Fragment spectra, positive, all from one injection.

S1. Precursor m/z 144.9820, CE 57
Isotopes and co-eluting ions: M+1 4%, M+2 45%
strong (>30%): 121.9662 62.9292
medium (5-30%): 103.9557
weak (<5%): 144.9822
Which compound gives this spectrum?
Reads as inorganic or metal-containing ion. (p = 0.80). Elutes at 61 s.

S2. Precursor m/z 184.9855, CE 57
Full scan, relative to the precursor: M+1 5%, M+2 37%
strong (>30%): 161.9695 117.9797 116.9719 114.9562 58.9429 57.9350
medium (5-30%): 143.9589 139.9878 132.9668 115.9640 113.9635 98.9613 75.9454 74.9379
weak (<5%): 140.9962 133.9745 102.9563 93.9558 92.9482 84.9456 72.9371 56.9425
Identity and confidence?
Reads as inorganic or metal-containing ion. (p = 0.80). Elutes at 62 s.

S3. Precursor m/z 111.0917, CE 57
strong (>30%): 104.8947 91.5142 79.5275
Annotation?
Best ion formula, uncertain: C6H11N2+. This scan alone may not settle the call. Much of the strong signal is not assigned to this ion. Elutes at 14 s.

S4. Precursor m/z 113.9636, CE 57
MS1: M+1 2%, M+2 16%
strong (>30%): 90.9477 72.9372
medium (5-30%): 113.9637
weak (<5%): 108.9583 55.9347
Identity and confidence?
Reads as inorganic or metal-containing ion. (p = 0.80). Elutes at 61 s.

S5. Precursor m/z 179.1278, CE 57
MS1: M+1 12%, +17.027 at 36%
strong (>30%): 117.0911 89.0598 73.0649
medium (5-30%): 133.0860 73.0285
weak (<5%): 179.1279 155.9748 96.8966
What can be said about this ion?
Fragment formulas: 89.0598 C4H9O2+, 73.0649 C4H9O+. Tentatively 2-[2-(2-Ethoxyethoxy)ethoxy]ethanol, CCOCCOCCOCCO (C8H18O4, [M+H]+). (p = 0.60). Elutes at 69 s.
Chance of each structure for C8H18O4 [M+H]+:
- 2-[2-(2-Ethoxyethoxy)ethoxy]ethanol, CCOCCOCCOCCO (60%)
- something else (40%)

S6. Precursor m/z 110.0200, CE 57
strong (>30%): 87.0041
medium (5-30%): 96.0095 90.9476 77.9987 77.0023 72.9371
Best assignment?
Probably not a sample metabolite as such: magnesium adduct ion, MgC2H4N3O+. (p = 0.92). Elutes at 62 s.

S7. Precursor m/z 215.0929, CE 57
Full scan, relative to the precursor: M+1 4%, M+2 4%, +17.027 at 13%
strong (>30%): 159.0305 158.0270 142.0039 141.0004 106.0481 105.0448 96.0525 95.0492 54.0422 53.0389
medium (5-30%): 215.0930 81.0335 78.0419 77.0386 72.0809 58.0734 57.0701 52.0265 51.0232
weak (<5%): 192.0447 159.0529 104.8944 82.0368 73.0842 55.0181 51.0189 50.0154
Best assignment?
Precursor loses C4H8 to 159.0305. Fragments with one fitting formula: 105.0448 C6H5N2+, 95.0492 C6H7O+, 81.0335 C5H5O+, 77.0386 C6H5+, 72.0809 C4H10N+, 57.0701 C4H9+, 53.0389 C4H5+, 51.0232 C4H3+. Elutes at 63 s.

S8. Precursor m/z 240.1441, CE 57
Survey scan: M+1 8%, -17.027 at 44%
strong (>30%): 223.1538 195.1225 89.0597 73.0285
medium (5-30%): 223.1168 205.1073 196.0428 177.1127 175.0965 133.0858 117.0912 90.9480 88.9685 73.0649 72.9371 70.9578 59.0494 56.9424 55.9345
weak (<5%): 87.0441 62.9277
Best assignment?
Precursor loses NH3 to 223.1168, CH3NO to 195.1225. [M+NH4]+ of C9H18O6, probably 2-[2-[2-(2-hydroxyethoxy)ethoxy]ethoxy]ethyl formate, O=COCCOCCOCCOCCO. Likely class: Carboxylic acids and derivatives. (p = 0.71). Elutes at 70 s.
Chance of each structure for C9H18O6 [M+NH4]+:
- 2-[2-[2-(2-hydroxyethoxy)ethoxy]ethoxy]ethyl formate, O=COCCOCCOCCOCCO (71%)
- something else (29%)

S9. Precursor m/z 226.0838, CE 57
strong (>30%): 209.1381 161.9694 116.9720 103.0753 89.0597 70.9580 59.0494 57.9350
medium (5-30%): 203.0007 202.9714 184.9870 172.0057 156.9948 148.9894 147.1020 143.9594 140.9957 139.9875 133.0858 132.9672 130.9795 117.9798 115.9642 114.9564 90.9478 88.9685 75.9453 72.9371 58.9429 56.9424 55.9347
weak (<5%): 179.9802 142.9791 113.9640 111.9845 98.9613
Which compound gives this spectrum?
Fragments with one fitting formula: 147.1020 C7H15O3+, 133.0858 C6H13O3+, 103.0753 C5H11O2+, 89.0597 C4H9O2+, 59.0494 C3H7O+. The spectrum may be mixed. Elutes at 74 s.

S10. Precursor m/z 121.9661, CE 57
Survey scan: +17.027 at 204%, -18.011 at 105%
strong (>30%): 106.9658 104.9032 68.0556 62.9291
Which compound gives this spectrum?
Reads as inorganic or metal-containing ion. (p = 0.65). Elutes at 62 s.

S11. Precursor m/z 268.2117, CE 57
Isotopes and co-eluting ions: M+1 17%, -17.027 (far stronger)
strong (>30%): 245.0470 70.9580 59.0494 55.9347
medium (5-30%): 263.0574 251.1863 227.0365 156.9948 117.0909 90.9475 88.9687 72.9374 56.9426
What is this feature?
Precursor loses NH3 to 251.1863. The ion is C12H30NO5+. This ion alone may not settle the call. Much of the strong signal is not assigned to this ion. Elutes at 68 s.

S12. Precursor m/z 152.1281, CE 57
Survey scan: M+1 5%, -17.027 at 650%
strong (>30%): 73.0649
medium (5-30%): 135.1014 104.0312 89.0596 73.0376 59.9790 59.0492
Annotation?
Precursor loses NH3 to 135.1014. Fragment formulas: 135.1014 C6H15O3+, 89.0596 C4H9O2+, 73.0649 C4H9O+, 59.0492 C3H7O+. [M+NH4]+ of C6H14O3, probably 2-(2-Ethoxyethoxy)ethanol, CCOCCOCCO. (p = 0.80). Elutes at 69 s.
Chance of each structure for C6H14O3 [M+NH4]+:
- 2-(2-Ethoxyethoxy)ethanol, CCOCCOCCO (80%)
- something else (20%)

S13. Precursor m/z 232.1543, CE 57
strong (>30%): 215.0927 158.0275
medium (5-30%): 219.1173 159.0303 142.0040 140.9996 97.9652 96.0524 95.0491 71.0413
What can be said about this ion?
Best ion formula, uncertain: C11H22NO4+. This scan alone may not settle the call. Much of the strong signal is not assigned to this ion. The spectrum may be mixed. Elutes at 77 s.

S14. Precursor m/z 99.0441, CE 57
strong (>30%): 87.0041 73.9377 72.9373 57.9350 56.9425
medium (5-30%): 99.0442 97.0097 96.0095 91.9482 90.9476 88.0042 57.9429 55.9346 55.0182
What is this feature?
Reads as inorganic or metal-containing ion. (p = 0.80) The spectrum may be mixed. Elutes at 76 s.

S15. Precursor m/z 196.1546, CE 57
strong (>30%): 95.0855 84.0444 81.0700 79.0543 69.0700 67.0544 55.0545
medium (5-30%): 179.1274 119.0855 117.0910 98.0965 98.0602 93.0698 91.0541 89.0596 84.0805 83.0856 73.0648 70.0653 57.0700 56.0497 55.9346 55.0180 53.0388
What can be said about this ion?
Best ion formula, uncertain: C8H22NO4+. This ion alone may not settle the call. (p = 0.85) The spectrum may be mixed. Elutes at 70 s.

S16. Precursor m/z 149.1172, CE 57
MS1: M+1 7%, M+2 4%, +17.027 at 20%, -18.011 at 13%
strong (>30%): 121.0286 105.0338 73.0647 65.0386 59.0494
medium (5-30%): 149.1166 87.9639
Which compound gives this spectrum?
Fragment formulas: 73.0647 C4H9O+, 65.0386 C5H5+, 59.0494 C3H7O+. Best ion formula, uncertain: C7H17O3+. (p = 0.67). Elutes at 65 s.

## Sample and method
Organism: Homo sapiens
Instrument: Thermo Q Exactive HF hybrid Orbitrap
Treatment: mock infection (DMEM only)
Time: 4 days
Material: A549 cells
Strain: A549
Sample: genotype: Human
Study: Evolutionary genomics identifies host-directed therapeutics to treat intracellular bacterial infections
